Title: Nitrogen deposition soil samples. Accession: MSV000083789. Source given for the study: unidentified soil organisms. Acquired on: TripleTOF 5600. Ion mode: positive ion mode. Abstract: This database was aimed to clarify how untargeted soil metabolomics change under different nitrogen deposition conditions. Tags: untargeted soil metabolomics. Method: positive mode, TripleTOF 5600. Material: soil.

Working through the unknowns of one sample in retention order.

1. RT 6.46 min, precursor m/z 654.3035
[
mz=83.0491 int=2 (C5H7O+)
mz=107.0494 int=10 (C7H7O+)
mz=119.0904 int=1
mz=121.0707 int=1
mz=133.0631 int=11
mz=145.0630 int=9
mz=159.0781 int=2
mz=161.0602 int=1
mz=163.0748 int=35 (C10H11O2+)
mz=171.0687 int=2
mz=173.1319 int=1
mz=189.0911 int=3 (C12H13O2+)
mz=207.1014 int=3 (C12H15O3+)
mz=208.0864 int=1
mz=223.0854 int=4
mz=237.0924 int=6 (C16H13O2+)
mz=239.1073 int=8 (C16H15O2+)
mz=251.1062 int=4 (C17H15O2+)
mz=277.1214 int=3 (C19H17O2+)
mz=278.2535 int=3
mz=293.1291 int=6
mz=321.1629 int=5 (C25H21+)
mz=325.1385 int=8
mz=339.1558 int=1
mz=439.1937 int=4
mz=619.2747 int=7
mz=654.3058 int=100 (precursor)
]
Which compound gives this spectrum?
Tentative composition C39H44NO8+. (p = 0.58).
Ranked candidates for C39H40O8 [M+NH4]+: c1cc(C(CC(c2ccc(OCC3CO3)cc2)c2ccc(OCC3CO3)cc2)c2ccc(OCC3CO3)cc2)ccc1OCC1CO1 (0.05); c1cc(OCC2CO2)cc(C(CC(c2cccc(OCC3CO3)c2)c2cccc(OCC3CO3)c2)c2cccc(OCC3CO3)c2)c1 (0.04); c1cc(OCC2CO2)cc(C(CC(c2cccc(OCC3CO3)c2)c2cccc(OCC3CO3)c2)c2ccc(OCC3CO3)cc2)c1 (0.04); other (0.87)

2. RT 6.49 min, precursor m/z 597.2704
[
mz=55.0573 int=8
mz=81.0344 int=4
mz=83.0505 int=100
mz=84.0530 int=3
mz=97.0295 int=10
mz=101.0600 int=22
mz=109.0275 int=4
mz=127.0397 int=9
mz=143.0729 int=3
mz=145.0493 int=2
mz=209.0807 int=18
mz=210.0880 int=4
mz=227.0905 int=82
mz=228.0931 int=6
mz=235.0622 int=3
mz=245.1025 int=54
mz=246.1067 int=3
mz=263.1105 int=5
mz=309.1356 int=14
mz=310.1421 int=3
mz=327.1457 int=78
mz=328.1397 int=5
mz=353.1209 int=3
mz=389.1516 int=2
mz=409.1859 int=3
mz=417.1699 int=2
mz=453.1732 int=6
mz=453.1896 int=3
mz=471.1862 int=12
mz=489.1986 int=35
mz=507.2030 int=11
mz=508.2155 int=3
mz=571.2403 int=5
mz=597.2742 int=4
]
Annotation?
Small ions: 127.0397 C6H7O3+, 101.0600 C5H9O2+. No confident formula. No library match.

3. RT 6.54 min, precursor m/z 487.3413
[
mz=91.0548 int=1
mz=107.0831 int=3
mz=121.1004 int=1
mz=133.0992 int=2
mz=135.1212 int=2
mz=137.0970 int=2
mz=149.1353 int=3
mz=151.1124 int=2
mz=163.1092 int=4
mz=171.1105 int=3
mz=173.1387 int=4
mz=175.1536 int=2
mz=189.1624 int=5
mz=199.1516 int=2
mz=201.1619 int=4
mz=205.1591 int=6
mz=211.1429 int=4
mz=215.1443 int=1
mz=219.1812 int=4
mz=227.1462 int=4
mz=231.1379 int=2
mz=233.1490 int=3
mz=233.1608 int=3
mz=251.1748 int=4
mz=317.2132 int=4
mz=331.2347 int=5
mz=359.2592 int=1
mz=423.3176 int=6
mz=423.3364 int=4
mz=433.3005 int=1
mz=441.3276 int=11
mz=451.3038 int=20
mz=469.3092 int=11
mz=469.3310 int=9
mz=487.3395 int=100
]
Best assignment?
Tentative composition C30H47O5+. A better scan would help confirm this.

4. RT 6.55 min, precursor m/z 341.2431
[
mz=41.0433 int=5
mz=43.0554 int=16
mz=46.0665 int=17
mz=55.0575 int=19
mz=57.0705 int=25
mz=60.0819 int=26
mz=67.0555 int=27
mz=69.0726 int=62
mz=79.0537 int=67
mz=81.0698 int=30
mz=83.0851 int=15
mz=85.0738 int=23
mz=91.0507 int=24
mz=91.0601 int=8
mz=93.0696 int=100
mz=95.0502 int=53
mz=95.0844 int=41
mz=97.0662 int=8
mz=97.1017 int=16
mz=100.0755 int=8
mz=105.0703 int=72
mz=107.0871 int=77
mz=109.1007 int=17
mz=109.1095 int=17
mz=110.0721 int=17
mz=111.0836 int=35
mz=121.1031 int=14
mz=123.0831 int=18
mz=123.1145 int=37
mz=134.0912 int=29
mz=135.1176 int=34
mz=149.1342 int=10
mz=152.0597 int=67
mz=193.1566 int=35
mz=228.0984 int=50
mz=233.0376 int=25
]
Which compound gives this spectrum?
Small ions: 135.1176 C10H15+, 109.1007 C8H13+, 105.0703 C8H9+, 97.1017 C7H13+, 93.0696 C7H9+, 83.0851 C6H11+, 81.0698 C6H9+, 79.0537 C6H7+, 57.0705 C4H9+. No confident formula. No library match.

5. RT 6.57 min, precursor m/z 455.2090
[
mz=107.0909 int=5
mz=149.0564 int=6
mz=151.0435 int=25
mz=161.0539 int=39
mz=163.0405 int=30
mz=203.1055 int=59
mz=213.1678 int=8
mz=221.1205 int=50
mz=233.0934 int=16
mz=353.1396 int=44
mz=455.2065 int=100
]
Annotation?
Tentative composition C26H31O7+. A better scan would help confirm this.

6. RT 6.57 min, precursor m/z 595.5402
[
mz=161.0589 int=5 (C10H9O2+)
mz=302.3064 int=100 (C18H40NO2+)
mz=316.2244 int=5
mz=317.2198 int=5
]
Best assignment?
Tentative composition C36H71N2O4+. (p = 0.89)

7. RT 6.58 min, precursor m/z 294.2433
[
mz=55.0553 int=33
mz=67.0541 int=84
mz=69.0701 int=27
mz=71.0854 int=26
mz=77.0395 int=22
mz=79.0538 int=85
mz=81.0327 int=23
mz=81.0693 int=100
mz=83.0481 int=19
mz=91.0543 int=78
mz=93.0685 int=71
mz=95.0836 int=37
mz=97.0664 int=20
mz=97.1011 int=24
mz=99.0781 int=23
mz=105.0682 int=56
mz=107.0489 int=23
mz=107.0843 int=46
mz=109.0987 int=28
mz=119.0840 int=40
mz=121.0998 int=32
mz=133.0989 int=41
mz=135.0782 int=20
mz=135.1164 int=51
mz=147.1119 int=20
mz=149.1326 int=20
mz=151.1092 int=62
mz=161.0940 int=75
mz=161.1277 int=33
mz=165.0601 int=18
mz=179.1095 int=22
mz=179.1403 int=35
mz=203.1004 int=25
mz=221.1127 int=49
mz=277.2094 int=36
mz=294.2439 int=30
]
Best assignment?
Composition C18H32NO2+; not identified further. A better scan would help confirm this.

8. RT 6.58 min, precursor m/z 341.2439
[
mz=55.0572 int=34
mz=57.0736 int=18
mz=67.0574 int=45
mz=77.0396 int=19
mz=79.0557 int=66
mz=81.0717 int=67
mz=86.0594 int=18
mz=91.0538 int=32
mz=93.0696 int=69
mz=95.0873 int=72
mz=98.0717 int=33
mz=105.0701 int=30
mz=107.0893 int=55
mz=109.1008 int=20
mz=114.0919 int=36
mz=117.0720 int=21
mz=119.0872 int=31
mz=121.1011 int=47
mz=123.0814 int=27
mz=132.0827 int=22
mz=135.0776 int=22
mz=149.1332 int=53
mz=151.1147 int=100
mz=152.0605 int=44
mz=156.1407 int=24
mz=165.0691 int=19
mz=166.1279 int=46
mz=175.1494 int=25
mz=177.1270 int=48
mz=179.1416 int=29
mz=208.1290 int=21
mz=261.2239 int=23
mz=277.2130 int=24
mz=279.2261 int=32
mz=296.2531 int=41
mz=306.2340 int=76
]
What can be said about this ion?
Small ions: 149.1332 C11H17+, 123.0814 C8H11O+, 121.1011 C9H13+, 114.0919 C6H12NO+, 109.1008 C8H13+, 105.0701 C8H9+, 93.0696 C7H9+, 91.0538 C7H7+, 86.0594 C4H8NO+, 77.0396 C6H5+. Often a marker: 91.0538 (benzyl or tropylium); isomers are possible. No confident formula. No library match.

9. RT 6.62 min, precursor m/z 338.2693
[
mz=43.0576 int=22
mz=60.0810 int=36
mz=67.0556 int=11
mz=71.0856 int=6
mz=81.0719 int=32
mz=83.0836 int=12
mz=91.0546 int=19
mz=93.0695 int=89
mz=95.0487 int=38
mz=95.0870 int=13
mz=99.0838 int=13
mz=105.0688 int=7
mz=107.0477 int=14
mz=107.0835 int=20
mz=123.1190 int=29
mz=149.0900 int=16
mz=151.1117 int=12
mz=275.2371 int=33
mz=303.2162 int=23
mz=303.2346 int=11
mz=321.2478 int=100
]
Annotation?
Small ions: 93.0695 C7H9+, 91.0546 C7H7+, 71.0856 C5H11+, 60.0810 C3H10N+. Often a marker: 91.0546 (benzyl or tropylium); isomers are possible. No confident formula. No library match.

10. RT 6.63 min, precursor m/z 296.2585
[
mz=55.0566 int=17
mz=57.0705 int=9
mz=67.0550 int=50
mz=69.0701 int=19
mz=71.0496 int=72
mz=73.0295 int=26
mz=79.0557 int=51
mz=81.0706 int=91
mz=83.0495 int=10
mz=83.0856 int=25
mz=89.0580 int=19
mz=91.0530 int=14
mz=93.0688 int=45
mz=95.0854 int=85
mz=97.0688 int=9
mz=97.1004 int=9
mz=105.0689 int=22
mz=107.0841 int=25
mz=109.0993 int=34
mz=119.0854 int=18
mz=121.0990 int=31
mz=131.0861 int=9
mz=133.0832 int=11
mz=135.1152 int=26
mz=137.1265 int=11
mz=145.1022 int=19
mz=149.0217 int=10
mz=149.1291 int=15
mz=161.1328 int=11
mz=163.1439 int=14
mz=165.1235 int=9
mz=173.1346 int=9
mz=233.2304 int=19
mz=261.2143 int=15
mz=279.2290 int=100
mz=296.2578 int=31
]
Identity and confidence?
Tentative composition C18H34NO2+. A better scan would help confirm this.

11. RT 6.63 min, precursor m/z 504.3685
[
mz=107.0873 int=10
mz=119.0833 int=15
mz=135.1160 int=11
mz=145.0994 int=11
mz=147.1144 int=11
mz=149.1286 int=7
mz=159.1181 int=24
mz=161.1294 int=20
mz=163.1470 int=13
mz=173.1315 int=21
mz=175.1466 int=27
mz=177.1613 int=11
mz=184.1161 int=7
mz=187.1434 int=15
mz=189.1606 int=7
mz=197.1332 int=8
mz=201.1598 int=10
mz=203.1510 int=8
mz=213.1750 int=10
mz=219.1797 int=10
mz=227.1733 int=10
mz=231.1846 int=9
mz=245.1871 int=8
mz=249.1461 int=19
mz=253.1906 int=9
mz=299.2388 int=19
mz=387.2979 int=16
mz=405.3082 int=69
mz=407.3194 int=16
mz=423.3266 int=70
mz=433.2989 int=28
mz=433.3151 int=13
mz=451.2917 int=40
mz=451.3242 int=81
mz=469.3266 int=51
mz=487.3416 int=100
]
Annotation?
Tentative composition C30H50NO5+. A better scan would help confirm this.

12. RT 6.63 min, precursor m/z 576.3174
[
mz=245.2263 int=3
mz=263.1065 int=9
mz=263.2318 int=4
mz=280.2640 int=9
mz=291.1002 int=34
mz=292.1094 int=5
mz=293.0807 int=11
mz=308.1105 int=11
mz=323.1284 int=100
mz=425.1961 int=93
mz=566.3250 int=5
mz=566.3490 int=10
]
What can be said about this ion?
Tentative composition C31H46NO9+. Some main peaks are unassigned, so the spectrum may be mixed.

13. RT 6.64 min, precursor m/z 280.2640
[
mz=41.0415 int=12
mz=55.0556 int=42
mz=67.0547 int=63 (C5H7+)
mz=69.0704 int=46 (C5H9+)
mz=77.0400 int=9
mz=79.0538 int=33 (C6H7+)
mz=81.0693 int=100 (C6H9+ loss of C12H25NO)
mz=83.0851 int=41 (C6H11+ loss of C12H23NO)
mz=86.0594 int=9 (C4H8NO+ loss of C14H26)
mz=91.0539 int=35 (C7H7+ loss of C11H27NO)
mz=93.0697 int=42 (C7H9+ loss of C11H25NO)
mz=95.0846 int=82 (C7H11+ loss of C11H23NO)
mz=97.0641 int=13 (C6H9O+ loss of C12H25N)
mz=97.1003 int=20 (C7H13+ loss of C11H21NO)
mz=100.0760 int=10 (C5H10NO+ loss of C13H24)
mz=105.0687 int=29
mz=107.0841 int=20
mz=109.0997 int=44
mz=111.1141 int=10
mz=114.0904 int=10 (C6H12NO+ loss of C12H22)
mz=119.0852 int=17 (C9H11+ loss of C9H23NO)
mz=121.0269 int=9
mz=121.1016 int=14 (C9H13+ loss of C9H21NO)
mz=123.1161 int=19 (C9H15+ loss of C9H19NO)
mz=133.0995 int=17
mz=135.1162 int=16 (C10H15+ loss of C8H19NO)
mz=147.1158 int=19 (C11H15+ loss of C7H19NO)
mz=149.0231 int=22
mz=149.1319 int=10 (C11H17+ loss of C7H17NO)
mz=150.0250 int=24
mz=161.1314 int=9
mz=163.1450 int=13
mz=175.1499 int=8
mz=245.2245 int=33 (C18H29+ loss of H2O + NH3)
mz=263.2317 int=30
mz=280.2605 int=15 (precursor)
]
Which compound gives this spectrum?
Tentatively the lipid FA 18:2 amide (C18H33NO, [M+H]+). (p = 0.65)

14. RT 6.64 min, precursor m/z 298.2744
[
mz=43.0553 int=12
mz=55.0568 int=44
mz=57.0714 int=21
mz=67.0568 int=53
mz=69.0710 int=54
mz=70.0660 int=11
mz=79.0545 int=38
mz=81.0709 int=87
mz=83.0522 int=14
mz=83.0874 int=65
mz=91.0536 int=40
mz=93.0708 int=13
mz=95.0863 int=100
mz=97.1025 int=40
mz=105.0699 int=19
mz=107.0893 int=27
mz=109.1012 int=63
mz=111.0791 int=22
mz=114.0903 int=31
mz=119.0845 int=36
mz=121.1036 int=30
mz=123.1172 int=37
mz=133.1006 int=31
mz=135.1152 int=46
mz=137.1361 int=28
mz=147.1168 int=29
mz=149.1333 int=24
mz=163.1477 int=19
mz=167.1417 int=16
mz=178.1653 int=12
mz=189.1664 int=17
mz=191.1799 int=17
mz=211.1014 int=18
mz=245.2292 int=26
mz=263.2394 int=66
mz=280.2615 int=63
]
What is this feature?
Composition C18H36NO2+; not identified further. A better scan would help confirm this.

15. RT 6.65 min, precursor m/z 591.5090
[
mz=67.0574 int=4
mz=71.0506 int=3
mz=81.0710 int=12
mz=95.0871 int=3
mz=161.1343 int=13
mz=163.1468 int=10
mz=179.1411 int=3
mz=209.0849 int=4
mz=243.2151 int=7
mz=259.2003 int=31 (C13H27N2O3+)
mz=261.2115 int=12
mz=277.2143 int=40 (C18H29O2+)
mz=278.2512 int=3
mz=279.2205 int=8
mz=279.2404 int=33
mz=280.2618 int=23 (C18H34NO+)
mz=293.1388 int=10
mz=294.2443 int=100 (C18H32NO2+)
mz=296.2536 int=42
mz=545.2378 int=4
mz=556.3240 int=14
mz=574.2900 int=14
]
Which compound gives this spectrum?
Tentative composition C36H67N2O4+. This ion alone may not settle the call. (p = 0.81)
